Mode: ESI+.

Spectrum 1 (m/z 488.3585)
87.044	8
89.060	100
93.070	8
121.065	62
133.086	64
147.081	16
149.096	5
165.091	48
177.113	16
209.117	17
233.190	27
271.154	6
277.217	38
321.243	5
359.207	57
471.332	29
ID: Likely CC(C)(C)CC(C)(C)c1ccc(OCCOCCOCCOCCOCCOCCO)cc1 (C26H46O7, [M+NH4]+). (p = 0.78). tR 10.5 min.
Candidates for C26H46O7 [M+NH4]+, with the chance of each: CC(C)(C)CC(C)(C)c1ccc(OCCOCCOCCOCCOCCOCCO)cc1 (0.78); other (0.22)
Fragment ions: 471.332 = C26H47O7+; 359.207 = C18H31O7+; 271.154 = C14H23O5+; 233.190 = C16H25O+; 209.117 = C12H17O3+; 165.091 = C10H13O2+; 149.096 = C10H13O+; 147.081 = C10H11O+; 121.065 = C8H9O+; 93.070 = C7H9+; 87.044 = C4H7O2+

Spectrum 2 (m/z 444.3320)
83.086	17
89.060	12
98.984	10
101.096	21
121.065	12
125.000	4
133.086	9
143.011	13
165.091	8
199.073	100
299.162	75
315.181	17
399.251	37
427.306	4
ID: C24H46NO6+; most likely C24H42O6 as [M+NH4]+. No structure assigned. Some main peaks are unassigned, so the spectrum may be mixed. tR 10.5 min.

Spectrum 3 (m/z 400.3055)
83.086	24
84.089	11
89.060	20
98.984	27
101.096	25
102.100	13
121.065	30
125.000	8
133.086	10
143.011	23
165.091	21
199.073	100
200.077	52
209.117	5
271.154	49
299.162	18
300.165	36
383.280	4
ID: C22H42NO5+; most likely C22H38O5 as [M+NH4]+. No structure assigned. Some main peaks are unassigned, so the spectrum may be mixed. tR 10.5 min.

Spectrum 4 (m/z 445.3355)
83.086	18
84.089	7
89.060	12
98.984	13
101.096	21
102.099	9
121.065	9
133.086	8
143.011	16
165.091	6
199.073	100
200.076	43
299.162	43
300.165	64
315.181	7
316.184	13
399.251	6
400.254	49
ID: Best ion formula, uncertain: C24H46NO6+. The selected precursor is its M+1 isotope peak. tR 10.5 min.

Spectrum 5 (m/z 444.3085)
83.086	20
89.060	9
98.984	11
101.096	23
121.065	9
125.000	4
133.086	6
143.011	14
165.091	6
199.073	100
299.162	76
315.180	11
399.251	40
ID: C20H47NO7P+; most likely C20H43O7P as [M+NH4]+. No structure assigned. (p = 0.83). tR 10.5 min.
Candidates for C20H43O7P [M+NH4]+, with the chance of each: CCCCCCOCCOP(=O)(OCCOCCCC)OCCOCCCC (in silico) (0.10); other (0.90)
Fragment ions: 399.251 = C18H40O7P+; 299.162 = C12H28O6P+; 199.073 = C6H16O5P+; 165.091 = C10H13O2+; 143.011 = C2H8O5P+; 133.086 = C6H13O3+; 125.000 = C2H6O4P+; 121.065 = C8H9O+; 101.096 = C6H13O+; 98.984 = H4O4P+; 89.060 = C4H9O2+; 83.086 = C6H11+

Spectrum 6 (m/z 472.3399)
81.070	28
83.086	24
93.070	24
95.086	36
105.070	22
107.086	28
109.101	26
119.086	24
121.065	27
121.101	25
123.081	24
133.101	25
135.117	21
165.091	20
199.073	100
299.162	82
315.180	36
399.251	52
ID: Fragments with one fitting formula: 165.091 C10H13O2+, 135.117 C10H15+, 133.101 C10H13+, 123.081 C8H11O+, 121.101 C9H13+, 121.065 C8H9O+, 119.086 C9H11+, 109.101 C8H13+, 107.086 C8H11+, 105.070 C8H9+, 95.086 C7H11+, 93.070 C7H9+, 83.086 C6H11+, 81.070 C6H9+. tR 10.5 min.

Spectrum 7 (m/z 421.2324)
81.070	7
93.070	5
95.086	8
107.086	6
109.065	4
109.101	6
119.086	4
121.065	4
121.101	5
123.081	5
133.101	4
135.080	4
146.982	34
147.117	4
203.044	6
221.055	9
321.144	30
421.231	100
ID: Likely Tri(butoxyethyl)phosphate, CCCCOCCOP(=O)(OCCOCCCC)OCCOCCCC (C18H39O7P, [M+Na]+). Class: Organic phosphoric acids and derivatives. (p = 0.80). tR 10.5 min.
Candidates for C18H39O7P [M+Na]+, with the chance of each: Tri(butoxyethyl)phosphate, CCCCOCCOP(=O)(OCCOCCCC)OCCOCCCC (0.80); tris[2-(2-methylpropoxy)ethyl] phosphate, CC(C)COCCOP(=O)(OCCOCC(C)C)OCCOCC(C)C (0.07); other (0.13)
Fragment ions: 421.231 = precursor; 321.144 = C12H27NaO6P+; 221.055 = C6H15NaO5P+; 203.044 = C6H13NaO4P+; 147.117 = C11H15+; 146.982 = C2H5NaO4P+; 135.080 = C9H11O+; 133.101 = C10H13+; 123.081 = C8H11O+; 121.101 = C9H13+; 121.065 = C8H9O+; 119.086 = C9H11+; 109.101 = C8H13+; 109.065 = C7H9O+; 107.086 = C8H11+; 95.086 = C7H11+; 93.070 = C7H9+; 81.070 = C6H9+

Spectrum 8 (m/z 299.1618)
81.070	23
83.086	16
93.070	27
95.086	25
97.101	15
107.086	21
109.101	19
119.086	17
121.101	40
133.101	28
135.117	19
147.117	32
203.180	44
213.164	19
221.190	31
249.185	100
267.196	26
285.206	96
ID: The ion is C12H28O6P+. A better scan would help confirm this. tR 10.5 min.

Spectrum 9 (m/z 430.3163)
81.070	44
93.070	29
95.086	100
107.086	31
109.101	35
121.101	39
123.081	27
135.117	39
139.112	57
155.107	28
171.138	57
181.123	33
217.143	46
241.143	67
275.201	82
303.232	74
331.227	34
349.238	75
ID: Best ion formula, uncertain: C23H44NO6+. (p = 0.70). tR 10.5 min.
Fragment ions: 349.238 = C21H33O4+; 331.227 = C21H31O3+; 303.232 = C20H31O2+; 241.143 = C13H21O4+; 217.143 = C11H21O4+; 181.123 = C11H17O2+; 171.138 = C10H19O2+; 155.107 = C9H15O2+; 139.112 = C9H15O+; 135.117 = C10H15+; 123.081 = C8H11O+; 121.101 = C9H13+; 109.101 = C8H13+; 107.086 = C8H11+; 95.086 = C7H11+; 93.070 = C7H9+; 81.070 = C6H9+

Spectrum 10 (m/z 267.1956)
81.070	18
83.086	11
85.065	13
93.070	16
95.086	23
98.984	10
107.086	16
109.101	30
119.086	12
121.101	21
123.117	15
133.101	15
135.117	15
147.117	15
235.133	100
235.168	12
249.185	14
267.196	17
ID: The ion is C16H27O3+. Possibly formed in the source. (p = 1.00). tR 10.6 min.
Fragment ions: 267.196 = precursor; 249.185 = C16H25O2+; 147.117 = C11H15+; 135.117 = C10H15+; 133.101 = C10H13+; 123.117 = C9H15+; 121.101 = C9H13+; 119.086 = C9H11+; 109.101 = C8H13+; 107.086 = C8H11+; 95.086 = C7H11+; 93.070 = C7H9+; 85.065 = C5H9O+; 83.086 = C6H11+; 81.070 = C6H9+

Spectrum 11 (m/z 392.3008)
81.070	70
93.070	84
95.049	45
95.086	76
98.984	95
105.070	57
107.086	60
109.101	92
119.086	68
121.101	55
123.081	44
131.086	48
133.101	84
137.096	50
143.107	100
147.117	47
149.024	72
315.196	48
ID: Best ion formula, uncertain: C20H42NO6+. (p = 0.52). tR 10.6 min.
Fragment ions: 147.117 = C11H15+; 143.107 = C8H15O2+; 137.096 = C9H13O+; 133.101 = C10H13+; 131.086 = C10H11+; 123.081 = C8H11O+; 121.101 = C9H13+; 119.086 = C9H11+; 109.101 = C8H13+; 107.086 = C8H11+; 105.070 = C8H9+; 95.086 = C7H11+; 95.049 = C6H7O+; 93.070 = C7H9+; 81.070 = C6H9+

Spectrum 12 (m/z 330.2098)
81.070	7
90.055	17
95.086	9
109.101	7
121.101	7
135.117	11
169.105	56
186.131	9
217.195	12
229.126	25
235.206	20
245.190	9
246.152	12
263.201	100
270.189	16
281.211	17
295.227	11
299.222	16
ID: Best ion formula, uncertain: C17H32NO3S+. (p = 0.72). tR 10.6 min.
Fragment ions: 281.211 = C17H29O3+; 270.189 = C15H28NOS+; 263.201 = C17H27O2+; 246.152 = C12H24NO2S+; 245.190 = C17H25O+; 235.206 = C16H27O+; 229.126 = C12H21O2S+; 217.195 = C16H25+; 186.131 = C10H20NS+; 169.105 = C10H17S+; 135.117 = C10H15+; 121.101 = C9H13+; 109.101 = C8H13+; 95.086 = C7H11+; 90.055 = C3H8NO2+; 81.070 = C6H9+

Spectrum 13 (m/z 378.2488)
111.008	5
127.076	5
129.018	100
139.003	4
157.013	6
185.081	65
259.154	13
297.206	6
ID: [M+NH4]+ of C18H32O7; best candidate, uncertain: Tributyl citrate, CCCCOC(=O)CC(O)(CC(=O)OCCCC)C(=O)OCCCC. Class: Carboxylic acids and derivatives. (p = 0.60). tR 10.6 min.
Candidates for C18H32O7 [M+NH4]+, with the chance of each: Tributyl citrate, CCCCOC(=O)CC(O)(CC(=O)OCCCC)C(=O)OCCCC (0.60); tris(2-methylpropyl) 2-hydroxypropane-1,2,3-tricarboxylate, CC(C)COC(=O)CC(O)(CC(=O)OCC(C)C)C(=O)OCC(C)C (0.10); CCCCOC(=O)CC(O)(CC(=O)OCC(C)C)C(=O)OCC(C)C (0.04); other (0.26)
Fragment ions: 297.206 = C17H29O4+; 259.154 = C13H23O5+; 185.081 = C9H13O4+; 157.013 = C6H5O5+; 129.018 = C5H5O4+; 127.076 = C7H11O2+; 111.008 = C5H3O3+

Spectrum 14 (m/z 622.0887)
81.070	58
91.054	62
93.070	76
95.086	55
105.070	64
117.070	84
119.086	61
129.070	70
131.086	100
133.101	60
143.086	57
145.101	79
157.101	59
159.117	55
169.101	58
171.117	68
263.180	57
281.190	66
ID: Candidate ion formulas, none certain: C22H24NO20+ 0.75. Under C22H24NO20+: fragments: 171.117 C13H15+, 169.101 C13H13+, 159.117 C12H15+, 157.101 C12H13+, 145.101 C11H13+, 143.086 C11H11+, 133.101 C10H13+, 131.086 C10H11+, 129.070 C10H9+, 119.086 C9H11+, 117.070 C9H9+, 105.070 C8H9+, 95.086 C7H11+, 93.070 C7H9+, 91.054 C7H7+, 81.070 C6H9+. tR 10.6 min.

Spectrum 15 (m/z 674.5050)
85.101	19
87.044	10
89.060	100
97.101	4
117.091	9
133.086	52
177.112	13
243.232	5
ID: Tentatively CCCCCCCCCCCOCCOCCOCCOCCOCCOCCOCCOCCOCCOCCOCCO or a related isomer (C33H68O12, [M+NH4]+). Class: Organooxygen compounds. (p = 0.61). tR 10.7 min.
Candidates for C33H68O12 [M+NH4]+, with the chance of each: CCCCCCCCCCCOCCOCCOCCOCCOCCOCCOCCOCCOCCOCCOCCO (0.61); other (0.39)
Fragment ions: 243.232 = C15H31O2+; 177.112 = C8H17O4+; 133.086 = C6H13O3+; 117.091 = C6H13O2+; 97.101 = C7H13+; 89.060 = C4H9O2+; 87.044 = C4H7O2+; 85.101 = C6H13+

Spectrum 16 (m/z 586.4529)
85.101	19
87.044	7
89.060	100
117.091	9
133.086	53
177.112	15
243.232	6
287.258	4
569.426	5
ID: Tentatively CCCCCCCCCCCOCCOCCOCCOCCOCCOCCOCCOCCOCCO or a related isomer (C29H60O10, [M+NH4]+). Class: Organooxygen compounds. (p = 0.52). tR 10.7 min.
Candidates for C29H60O10 [M+NH4]+, with the chance of each: CCCCCCCCCCCOCCOCCOCCOCCOCCOCCOCCOCCOCCO (0.48); other (0.52)
Fragment ions: 569.426 = C29H61O10+; 287.258 = C17H35O3+; 243.232 = C15H31O2+; 177.112 = C8H17O4+; 133.086 = C6H13O3+; 117.091 = C6H13O2+; 89.060 = C4H9O2+; 87.044 = C4H7O2+; 85.101 = C6H13+

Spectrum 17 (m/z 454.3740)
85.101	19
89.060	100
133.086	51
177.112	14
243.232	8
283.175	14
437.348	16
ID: Tentatively CCCCCCCCCCCOCCOCCOCCOCCOCCOCCO or a related isomer (C23H48O7, [M+NH4]+). (p = 0.66). tR 10.7 min.
Candidates for C23H48O7 [M+NH4]+, with the chance of each: CCCCCCCCCCCOCCOCCOCCOCCOCCOCCO (0.66); other (0.34)
Fragment ions: 437.348 = C23H49O7+; 283.175 = C12H27O7+; 243.232 = C15H31O2+; 177.112 = C8H17O4+; 133.086 = C6H13O3+; 89.060 = C4H9O2+; 85.101 = C6H13+

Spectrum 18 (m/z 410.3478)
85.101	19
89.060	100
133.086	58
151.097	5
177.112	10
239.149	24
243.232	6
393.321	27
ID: Tentatively 2-[2-[2-[2-(2-undecoxyethoxy)ethoxy]ethoxy]ethoxy]ethanol, CCCCCCCCCCCOCCOCCOCCOCCOCCO or a related isomer (C21H44O6, [M+NH4]+). Class: Organooxygen compounds. (p = 0.66). tR 10.7 min.
Candidates for C21H44O6 [M+NH4]+, with the chance of each: 2-[2-[2-[2-(2-undecoxyethoxy)ethoxy]ethoxy]ethoxy]ethanol, CCCCCCCCCCCOCCOCCOCCOCCOCCO (0.66); CC(C)CCCCCCCCOCCOCCOCCOCCOCCO (0.05); other (0.29)
Fragment ions: 393.321 = C21H45O6+; 239.149 = C10H23O6+; 151.097 = C6H15O4+; 85.101 = C6H13+

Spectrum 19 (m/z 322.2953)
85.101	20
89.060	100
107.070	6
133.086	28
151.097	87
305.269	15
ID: Tentatively 2-[2-(2-undecoxyethoxy)ethoxy]ethanol, CCCCCCCCCCCOCCOCCOCCO or a related isomer (C17H36O4, [M+NH4]+). (p = 0.69). tR 10.7 min.
Candidates for C17H36O4 [M+NH4]+, with the chance of each: 2-[2-(2-undecoxyethoxy)ethoxy]ethanol, CCCCCCCCCCCOCCOCCOCCO (0.69); 2-[2-[2-(9-methyldecoxy)ethoxy]ethoxy]ethanol, CC(C)CCCCCCCCOCCOCCOCCO (0.07); other (0.24)
Fragment ions: 305.269 = C17H37O4+; 151.097 = C6H15O4+; 107.070 = C4H11O3+; 85.101 = C6H13+

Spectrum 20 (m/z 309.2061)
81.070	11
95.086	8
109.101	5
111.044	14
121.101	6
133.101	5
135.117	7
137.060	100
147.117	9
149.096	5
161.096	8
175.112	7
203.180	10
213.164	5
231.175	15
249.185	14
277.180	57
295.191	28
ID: C18H29O4+; most likely C18H28O4 as [M+H]+. No structure assigned. (p = 0.80). tR 10.7 min.
Fragment ions: 295.191 = C17H27O4+; 277.180 = C17H25O3+; 249.185 = C16H25O2+; 231.175 = C16H23O+; 213.164 = C16H21+; 203.180 = C15H23+; 175.112 = C12H15O+; 161.096 = C11H13O+; 149.096 = C10H13O+; 147.117 = C11H15+; 137.060 = C8H9O2+; 135.117 = C10H15+; 133.101 = C10H13+; 121.101 = C9H13+; 111.044 = C6H7O2+; 109.101 = C8H13+; 95.086 = C7H11+; 81.070 = C6H9+

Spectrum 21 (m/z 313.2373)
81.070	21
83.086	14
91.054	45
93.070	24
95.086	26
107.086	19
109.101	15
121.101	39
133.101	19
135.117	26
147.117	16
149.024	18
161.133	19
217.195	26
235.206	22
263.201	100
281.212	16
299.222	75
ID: Tentatively the lipid FA 17:2;O2 methyl ester (C18H32O4, [M+H]+). (p = 0.53). tR 10.7 min.
Fragment ions: 299.222 = C17H31O4+; 281.212 = C17H29O3+; 263.201 = C17H27O2+; 235.206 = C16H27O+; 217.195 = C16H25+; 161.133 = C12H17+; 147.117 = C11H15+; 135.117 = C10H15+; 133.101 = C10H13+; 121.101 = C9H13+; 109.101 = C8H13+; 107.086 = C8H11+; 95.086 = C7H11+; 93.070 = C7H9+; 91.054 = C7H7+; 83.086 = C6H11+; 81.070 = C6H9+

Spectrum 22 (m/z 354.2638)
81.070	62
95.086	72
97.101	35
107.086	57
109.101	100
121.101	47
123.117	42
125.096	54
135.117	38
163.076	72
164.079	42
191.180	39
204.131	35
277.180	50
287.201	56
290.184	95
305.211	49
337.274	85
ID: C20H36NO4+; most likely C20H32O4 as [M+NH4]+. No structure assigned. (p = 0.87). tR 10.8 min.
Fragment ions: 305.211 = C19H29O3+; 287.201 = C19H27O2+; 277.180 = C17H25O3+; 191.180 = C14H23+; 163.076 = C10H11O2+; 135.117 = C10H15+; 125.096 = C8H13O+; 123.117 = C9H15+; 121.101 = C9H13+; 109.101 = C8H13+; 107.086 = C8H11+; 97.101 = C7H13+; 95.086 = C7H11+; 81.070 = C6H9+

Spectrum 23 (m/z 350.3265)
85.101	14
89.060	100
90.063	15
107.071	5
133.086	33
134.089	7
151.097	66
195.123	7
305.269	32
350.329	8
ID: Tentatively 2-[2-(2-tridecoxyethoxy)ethoxy]ethanol, CCCCCCCCCCCCCOCCOCCOCCO or a related isomer (C19H40O4, [M+NH4]+). Class: Organooxygen compounds. (p = 0.57). tR 10.8 min.
Candidates for C19H40O4 [M+NH4]+, with the chance of each: 2-[2-(2-tridecoxyethoxy)ethoxy]ethanol, CCCCCCCCCCCCCOCCOCCOCCO (0.57); other (0.43)
Fragment ions: 350.329 = precursor; 305.269 = C17H37O4+; 151.097 = C6H15O4+; 107.071 = C4H11O3+; 85.101 = C6H13+

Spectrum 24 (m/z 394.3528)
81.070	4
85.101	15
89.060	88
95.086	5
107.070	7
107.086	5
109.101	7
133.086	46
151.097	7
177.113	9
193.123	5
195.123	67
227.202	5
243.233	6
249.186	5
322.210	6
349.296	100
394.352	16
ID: Tentatively 2-[2-[2-(2-tridecoxyethoxy)ethoxy]ethoxy]ethanol, CCCCCCCCCCCCCOCCOCCOCCOCCO or a related isomer (C21H44O5, [M+NH4]+). Class: Organooxygen compounds. (p = 0.50). tR 10.8 min.
Candidates for C21H44O5 [M+NH4]+, with the chance of each: 2-[2-[2-(2-tridecoxyethoxy)ethoxy]ethoxy]ethanol, CCCCCCCCCCCCCOCCOCCOCCOCCO (0.41); other (0.59)
Fragment ions: 394.352 = precursor; 349.296 = C19H41O5+; 195.123 = C8H19O5+; 151.097 = C6H15O4+; 109.101 = C8H13+; 107.086 = C8H11+; 107.070 = C4H11O3+; 95.086 = C7H11+; 85.101 = C6H13+; 81.070 = C6H9+

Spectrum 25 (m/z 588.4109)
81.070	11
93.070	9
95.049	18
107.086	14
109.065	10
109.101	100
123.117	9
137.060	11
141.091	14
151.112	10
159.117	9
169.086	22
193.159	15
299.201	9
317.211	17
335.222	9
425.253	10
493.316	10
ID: C31H58NO9+; most likely C31H54O9 as [M+NH4]+. No structure assigned. (p = 0.90). tR 10.8 min.
Fragment ions: 493.316 = C28H45O7+; 317.211 = C20H29O3+; 299.201 = C20H27O2+; 193.159 = C13H21O+; 169.086 = C9H13O3+; 159.117 = C12H15+; 151.112 = C10H15O+; 141.091 = C8H13O2+; 137.060 = C8H9O2+; 123.117 = C9H15+; 109.101 = C8H13+; 109.065 = C7H9O+; 107.086 = C8H11+; 95.049 = C6H7O+; 93.070 = C7H9+; 81.070 = C6H9+

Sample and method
MS platform: Q Exactive
Study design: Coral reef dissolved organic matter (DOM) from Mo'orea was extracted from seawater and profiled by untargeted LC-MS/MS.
Sample metadata: method: Q Exactive LC-MS/MS, PPL extract; run type: standard
Project: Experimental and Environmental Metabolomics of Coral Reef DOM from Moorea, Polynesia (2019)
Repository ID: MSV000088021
